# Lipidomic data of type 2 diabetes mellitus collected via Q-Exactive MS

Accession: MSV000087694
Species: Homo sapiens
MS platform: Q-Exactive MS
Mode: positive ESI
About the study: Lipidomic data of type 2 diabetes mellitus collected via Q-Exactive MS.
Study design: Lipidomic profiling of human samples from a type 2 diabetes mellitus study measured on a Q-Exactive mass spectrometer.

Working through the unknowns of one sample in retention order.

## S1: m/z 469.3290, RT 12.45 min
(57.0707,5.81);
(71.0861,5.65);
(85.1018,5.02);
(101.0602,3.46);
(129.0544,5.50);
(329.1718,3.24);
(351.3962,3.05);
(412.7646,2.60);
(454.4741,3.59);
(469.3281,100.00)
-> Best ion formula, uncertain: C28H46NaO4+. A better scan would help confirm this. Estimated probability 0.69.
Possible structures for C28H46O4 [M+Na]+ (probability): bis(2-ethyloctyl) benzene-1,2-dicarboxylate, CCCCCCC(CC)COC(=O)c1ccccc1C(=O)OCC(CC)CCCCCC, p=0.11; bis(2-propylheptyl) benzene-1,2-dicarboxylate, CCCCCC(CCC)COC(=O)c1ccccc1C(=O)OCC(CCC)CCCCC, p=0.07; CCCCCC(CCC)COC(=O)c1ccccc1C(=O)OCC(CCC)CC(C)CC, p=0.05; CCCCC(CCC)CCOC(=O)c1ccccc1C(=O)OCC(CCC)CC(C)CC, p=0.04; bis(4-methyl-2-propylhexyl) benzene-1,2-dicarboxylate, CCCC(COC(=O)c1ccccc1C(=O)OCC(CCC)CC(C)CC)CC(C)CC, p=0.04; something else, p=0.69

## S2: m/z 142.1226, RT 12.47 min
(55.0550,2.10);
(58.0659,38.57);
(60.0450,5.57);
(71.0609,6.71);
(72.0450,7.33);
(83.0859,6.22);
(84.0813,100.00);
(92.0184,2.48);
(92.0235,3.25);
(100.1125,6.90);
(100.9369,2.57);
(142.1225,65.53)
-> Likely formula C8H15NO ([M+H]+, ion C8H16NO+). Estimated probability 0.72.

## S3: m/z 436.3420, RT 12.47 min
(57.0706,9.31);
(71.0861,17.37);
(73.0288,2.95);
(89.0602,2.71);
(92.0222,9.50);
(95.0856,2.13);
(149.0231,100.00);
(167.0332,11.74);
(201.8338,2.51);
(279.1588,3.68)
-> Likely formula C26H42O4 ([M+NH4]+, ion C26H46NO4+). Likely class: Benzene and substituted derivatives. Estimated probability 0.92.
Possible structures for C26H42O4 [M+NH4]+ (probability): Dinonyl phthalate, CCCCCCCCCOC(=O)c1ccccc1C(=O)OCCCCCCCCC, p=0.11; Octyl decyl phthalate, CCCCCCCCCCOC(=O)c1ccccc1C(=O)OCCCCCCCC, p=0.05; 1-O-heptyl 2-O-undecyl benzene-1,2-dicarboxylate, CCCCCCCCCCCOC(=O)c1ccccc1C(=O)OCCCCCCC, p=0.04; bis(2-ethylheptyl) benzene-1,2-dicarboxylate, CCCCCC(CC)COC(=O)c1ccccc1C(=O)OCC(CC)CCCCC, p=0.03; something else, p=0.77

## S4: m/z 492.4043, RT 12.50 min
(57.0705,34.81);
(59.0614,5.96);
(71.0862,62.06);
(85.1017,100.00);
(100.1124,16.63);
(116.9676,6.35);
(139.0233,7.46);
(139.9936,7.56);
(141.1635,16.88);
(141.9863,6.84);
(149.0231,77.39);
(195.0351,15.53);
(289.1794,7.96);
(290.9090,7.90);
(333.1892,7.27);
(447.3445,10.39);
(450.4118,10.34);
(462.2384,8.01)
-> Tentatively Diundecyl phthalate, CCCCCCCCCCCOC(=O)c1ccccc1C(=O)OCCCCCCCCCCC or a related isomer (C30H50O4, [M+NH4]+). Likely class: Benzene and substituted derivatives. Estimated probability 0.57.
Possible structures for C30H50O4 [M+NH4]+ (probability): Diundecyl phthalate, CCCCCCCCCCCOC(=O)c1ccccc1C(=O)OCCCCCCCCCCC, p=0.09; 1-O-decyl 2-O-dodecyl benzene-1,2-dicarboxylate, CCCCCCCCCCCCOC(=O)c1ccccc1C(=O)OCCCCCCCCCC, p=0.04; bis(9-methyldecyl) benzene-1,2-dicarboxylate, CC(C)CCCCCCCCOC(=O)c1ccccc1C(=O)OCCCCCCCCC(C)C, p=0.03; something else, p=0.84

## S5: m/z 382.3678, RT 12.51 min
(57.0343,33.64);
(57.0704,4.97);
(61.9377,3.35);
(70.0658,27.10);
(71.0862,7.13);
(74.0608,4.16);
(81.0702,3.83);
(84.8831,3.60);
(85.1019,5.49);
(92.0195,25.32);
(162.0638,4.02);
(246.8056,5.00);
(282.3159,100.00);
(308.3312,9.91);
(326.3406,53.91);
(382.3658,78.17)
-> Fragments with one fitting formula: 85.1019 C6H13+, 71.0862 C5H11+, 70.0658 C4H8N+. No formula scored well. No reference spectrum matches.

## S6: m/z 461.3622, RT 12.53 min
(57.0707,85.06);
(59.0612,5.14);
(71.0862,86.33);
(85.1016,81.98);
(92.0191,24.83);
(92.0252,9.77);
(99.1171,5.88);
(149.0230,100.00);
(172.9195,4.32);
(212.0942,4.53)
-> Tentatively CC(C)CCCCCCCCOC(=O)c1ccccc1C(=O)OCCCCCCCC(C)C or a related isomer (C29H48O4, [M+H]+). Likely class: Benzene and substituted derivatives. Estimated probability 0.51.
Possible structures for C29H48O4 [M+H]+ (probability): CC(C)CCCCCCCCOC(=O)c1ccccc1C(=O)OCCCCCCCC(C)C, p=0.16; 1-O-decyl 2-O-undecyl benzene-1,2-dicarboxylate, CCCCCCCCCCCOC(=O)c1ccccc1C(=O)OCCCCCCCCCC, p=0.08; CC(C)CCCCCCCCCCOC(=O)c1ccccc1C(=O)OCCCCCC(C)C, p=0.05; 1-O-decyl 2-O-(9-methyldecyl) benzene-1,2-dicarboxylate, CCCCCCCCCCOC(=O)c1ccccc1C(=O)OCCCCCCCCC(C)C, p=0.04; 2-O-(8-methylnonyl) 1-O-undecyl benzene-1,2-dicarboxylate, CCCCCCCCCCCOC(=O)c1ccccc1C(=O)OCCCCCCCC(C)C, p=0.03; something else, p=0.64

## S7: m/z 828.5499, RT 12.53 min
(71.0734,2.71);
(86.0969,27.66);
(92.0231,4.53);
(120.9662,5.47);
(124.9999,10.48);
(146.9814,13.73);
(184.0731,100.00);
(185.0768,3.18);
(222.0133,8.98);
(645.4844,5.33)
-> Best ion formula, uncertain: C46H80NNaO8P+. Likely class: Glycerophospholipids. Estimated probability 0.85.

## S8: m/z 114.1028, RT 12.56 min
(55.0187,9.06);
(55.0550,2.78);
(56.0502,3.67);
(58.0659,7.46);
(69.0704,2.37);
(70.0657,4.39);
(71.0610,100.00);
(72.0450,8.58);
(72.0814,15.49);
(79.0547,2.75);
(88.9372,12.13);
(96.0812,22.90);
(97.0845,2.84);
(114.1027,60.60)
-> Likely formula C5H11N3 ([M+H]+, ion C5H12N3+). Estimated probability 0.73.
